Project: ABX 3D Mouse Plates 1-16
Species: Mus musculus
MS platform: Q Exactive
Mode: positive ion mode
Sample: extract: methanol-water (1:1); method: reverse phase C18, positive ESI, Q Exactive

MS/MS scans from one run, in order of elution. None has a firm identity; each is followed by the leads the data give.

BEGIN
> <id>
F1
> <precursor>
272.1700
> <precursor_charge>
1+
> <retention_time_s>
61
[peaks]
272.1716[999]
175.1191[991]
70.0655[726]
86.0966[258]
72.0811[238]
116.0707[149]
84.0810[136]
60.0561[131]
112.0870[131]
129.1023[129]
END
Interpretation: By mass alone: 112.0870 C5H10N3+, 86.0966 C5H12N+, 84.0810 C5H10N+, 72.0811 C4H10N+, 70.0655 C4H8N+. Possible markers: 86.0966 (leucine or isoleucine immonium), 70.0655 (proline immonium). No formula scored well. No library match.

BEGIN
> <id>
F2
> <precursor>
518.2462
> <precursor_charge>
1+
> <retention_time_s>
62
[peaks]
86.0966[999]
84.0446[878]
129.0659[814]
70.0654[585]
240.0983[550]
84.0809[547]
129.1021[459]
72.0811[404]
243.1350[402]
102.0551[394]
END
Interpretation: Likely formula C21H35N5O10 ([M+H]+, ion C21H36N5O10+). This scan alone may not settle the call.
Peaks: 70.0654 C4H8N+ | 72.0811 C4H10N+ | 84.0446 C4H6NO+ | 84.0809 C5H10N+ | 86.0966 C5H12N+ | 102.0551 C4H8NO2+ | 129.0659 C5H9N2O2+ | 240.0983 C10H14N3O4+ | 243.1350 C11H19N2O4+

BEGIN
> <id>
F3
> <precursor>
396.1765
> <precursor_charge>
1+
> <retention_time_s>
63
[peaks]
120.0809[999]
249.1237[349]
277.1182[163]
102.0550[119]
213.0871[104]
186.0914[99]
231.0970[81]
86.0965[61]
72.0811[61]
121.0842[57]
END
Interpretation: [M+H]+ of C18H25N3O7; a weak lead is Phe-Glu-Thr, CC(O)C(NC(=O)C(CCC(=O)O)NC(=O)C(N)Cc1ccccc1)C(=O)O or something close to it.
Peaks: 72.0811 C4H10N+ | 86.0965 C5H12N+ | 102.0550 C4H8NO2+ | 120.0809 C8H10N+ | 186.0914 C12H12NO+ | 213.0871 C9H13N2O4+ | 231.0970 C9H15N2O5+ | 249.1237 C13H17N2O3+ | 277.1182 C14H17N2O4+
Possible structures for C18H25N3O7 [M+H]+ (probability): Phe-Glu-Thr, CC(O)C(NC(=O)C(CCC(=O)O)NC(=O)C(N)Cc1ccccc1)C(=O)O, p=0.40 | Glu-Phe-Thr, CC(O)C(NC(=O)C(Cc1ccccc1)NC(=O)C(N)CCC(=O)O)C(=O)O, p=0.20 | not listed, p=0.40
